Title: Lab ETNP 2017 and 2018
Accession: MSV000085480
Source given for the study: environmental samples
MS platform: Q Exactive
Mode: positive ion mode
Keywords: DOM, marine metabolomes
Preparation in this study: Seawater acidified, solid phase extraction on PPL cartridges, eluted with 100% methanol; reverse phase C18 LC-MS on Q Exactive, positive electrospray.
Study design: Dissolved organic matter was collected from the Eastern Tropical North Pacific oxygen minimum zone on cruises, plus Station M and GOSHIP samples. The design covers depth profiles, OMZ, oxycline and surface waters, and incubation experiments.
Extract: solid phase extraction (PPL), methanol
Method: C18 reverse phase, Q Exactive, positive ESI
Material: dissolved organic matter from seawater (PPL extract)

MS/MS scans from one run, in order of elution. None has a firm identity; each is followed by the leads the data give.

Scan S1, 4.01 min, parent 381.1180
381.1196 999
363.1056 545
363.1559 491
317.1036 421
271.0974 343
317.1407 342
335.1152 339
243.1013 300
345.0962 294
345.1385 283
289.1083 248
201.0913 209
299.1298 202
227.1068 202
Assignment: Likely formula C18H20O9 ([M+H]+, ion C18H21O9+). A better scan would help confirm this.
Fragment ions: 381.1196: C18H21O9+ (precursor); 345.0962: C18H17O7+ loss of 2 H2O; 289.1083: C16H17O5+ loss of C2H4O4; 271.0974: C16H15O4+ loss of C2H6O5; 243.1013: C15H15O3+ loss of C3H6O6; 227.1068: C15H15O2+ loss of C3H6O7; 201.0913: C13H13O2+ loss of C5H8O7

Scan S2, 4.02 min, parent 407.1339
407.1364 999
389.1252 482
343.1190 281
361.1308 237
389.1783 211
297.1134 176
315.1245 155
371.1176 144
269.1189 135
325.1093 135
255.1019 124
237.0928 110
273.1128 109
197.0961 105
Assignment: Likely calcium adduct ion: CaC18H27N2O4S+.

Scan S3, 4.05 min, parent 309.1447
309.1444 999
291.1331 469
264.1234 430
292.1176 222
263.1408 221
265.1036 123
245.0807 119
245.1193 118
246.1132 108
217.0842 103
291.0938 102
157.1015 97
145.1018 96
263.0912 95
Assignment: The ion is C15H21N2O5+.
Fragment ions: 309.1444: C15H21N2O5+ (precursor); 292.1176: C15H18NO5+ loss of NH3; 264.1234: C14H18NO4+ loss of CH3NO; 263.0912: C14H15O5+ loss of CH6N2; 246.1132: C14H16NO3+ loss of CH5NO2; 245.0807: C14H13O4+ loss of CH8N2O; 157.1015: C12H13+ loss of C3H8N2O5; 145.1018: C11H13+ loss of C4H8N2O5

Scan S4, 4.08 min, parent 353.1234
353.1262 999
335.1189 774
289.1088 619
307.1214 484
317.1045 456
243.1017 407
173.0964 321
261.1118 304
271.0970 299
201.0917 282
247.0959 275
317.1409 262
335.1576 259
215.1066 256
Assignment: Unassigned.

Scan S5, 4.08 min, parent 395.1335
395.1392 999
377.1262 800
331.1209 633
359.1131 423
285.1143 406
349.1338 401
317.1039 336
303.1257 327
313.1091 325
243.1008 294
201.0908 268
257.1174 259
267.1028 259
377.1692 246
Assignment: The ion is C19H23O9+. A better scan would help confirm this.

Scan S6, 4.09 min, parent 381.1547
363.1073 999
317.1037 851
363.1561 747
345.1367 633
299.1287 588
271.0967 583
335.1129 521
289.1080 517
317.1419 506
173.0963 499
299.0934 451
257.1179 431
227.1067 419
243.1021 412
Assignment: Precursor loses C2H6O to 335.1129.

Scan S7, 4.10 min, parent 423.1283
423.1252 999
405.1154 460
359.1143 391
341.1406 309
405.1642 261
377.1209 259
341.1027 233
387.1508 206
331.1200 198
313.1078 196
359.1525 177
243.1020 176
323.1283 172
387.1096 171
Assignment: Precursor loses HCl to 387.1508.

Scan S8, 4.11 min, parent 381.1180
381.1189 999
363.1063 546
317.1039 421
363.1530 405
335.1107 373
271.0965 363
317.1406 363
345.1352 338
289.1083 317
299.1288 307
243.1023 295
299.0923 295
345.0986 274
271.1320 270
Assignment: Tentative composition C18H21O9+.
Fragment ions: 381.1189: C18H21O9+ (precursor); 299.0923: C17H15O5+ loss of CH6O4; 289.1083: C16H17O5+ loss of C2H4O4; 271.0965: C16H15O4+ loss of C2H6O5; 243.1023: C15H15O3+ loss of C3H6O6

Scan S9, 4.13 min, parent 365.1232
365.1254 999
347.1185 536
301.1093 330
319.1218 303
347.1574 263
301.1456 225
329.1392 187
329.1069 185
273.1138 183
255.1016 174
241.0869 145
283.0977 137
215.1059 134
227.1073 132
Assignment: Likely formula C18H20O8 ([M+H]+, ion C18H21O8+). A better scan would help confirm this.
Fragment ions: 365.1254: C18H21O8+ (precursor); 283.0977: C17H15O4+ loss of CH6O4; 255.1016: C16H15O3+ loss of C2H6O5; 241.0869: C15H13O3+ loss of C3H8O5; 227.1073: C15H15O2+ loss of C3H6O6; 215.1059: C14H15O2+ loss of C4H6O6

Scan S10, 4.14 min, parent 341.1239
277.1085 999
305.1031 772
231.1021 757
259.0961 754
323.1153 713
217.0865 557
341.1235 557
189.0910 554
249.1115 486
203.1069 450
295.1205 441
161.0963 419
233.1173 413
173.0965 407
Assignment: Likely formula C16H20O8 ([M+H]+, ion C16H21O8+).
Fragment ions: 341.1235: C16H21O8+ (precursor); 305.1031: C16H17O6+ loss of 2 H2O; 259.0961: C15H15O4+ loss of CH6O4; 249.1115: C14H17O4+ loss of C2H4O4; 233.1173: C14H17O3+ loss of C2H4O5; 231.1021: C14H15O3+ loss of C2H6O5; 217.0865: C13H13O3+ loss of C3H8O5; 203.1069: C13H15O2+ loss of C3H6O6; 189.0910: C12H13O2+ loss of C4H8O6; 173.0965: C12H13O+ loss of C4H8O7; 161.0963: C11H13O+ loss of C5H8O7

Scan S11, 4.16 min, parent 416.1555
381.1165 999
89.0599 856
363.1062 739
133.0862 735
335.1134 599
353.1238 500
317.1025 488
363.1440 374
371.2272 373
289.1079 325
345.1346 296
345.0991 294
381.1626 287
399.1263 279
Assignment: Likely formula C18H22O10 ([M+NH4]+, ion C18H26NO10+).
Fragment ions: 353.1238: C17H21O8+ loss of CH5NO2; 335.1134: C17H19O7+ loss of CH7NO3; 317.1025: C17H17O6+ loss of CH9NO4; 289.1079: C16H17O5+ loss of C2H9NO5; 133.0862: C6H13O3+; 89.0599: C4H9O2+

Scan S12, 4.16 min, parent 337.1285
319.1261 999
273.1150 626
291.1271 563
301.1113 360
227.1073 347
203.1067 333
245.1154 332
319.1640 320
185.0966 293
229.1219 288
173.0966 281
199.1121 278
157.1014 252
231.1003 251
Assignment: By mass alone: 157.1014 C12H13+.

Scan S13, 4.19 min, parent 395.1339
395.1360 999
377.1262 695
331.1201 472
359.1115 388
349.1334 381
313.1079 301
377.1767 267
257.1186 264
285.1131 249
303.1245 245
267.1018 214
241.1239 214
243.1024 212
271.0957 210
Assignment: Likely formula C19H22O9 ([M+H]+, ion C19H23O9+).

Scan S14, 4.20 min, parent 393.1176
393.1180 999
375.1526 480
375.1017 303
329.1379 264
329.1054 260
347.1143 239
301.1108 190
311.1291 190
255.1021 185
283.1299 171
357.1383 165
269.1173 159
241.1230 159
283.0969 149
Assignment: The ion is C19H21O9+. Possibly formed in the source.

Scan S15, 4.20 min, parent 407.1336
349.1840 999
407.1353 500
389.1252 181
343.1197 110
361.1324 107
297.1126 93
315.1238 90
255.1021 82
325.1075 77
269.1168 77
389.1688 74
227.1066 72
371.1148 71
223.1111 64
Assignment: Tentative composition C20H23O9+. A better scan would help confirm this.
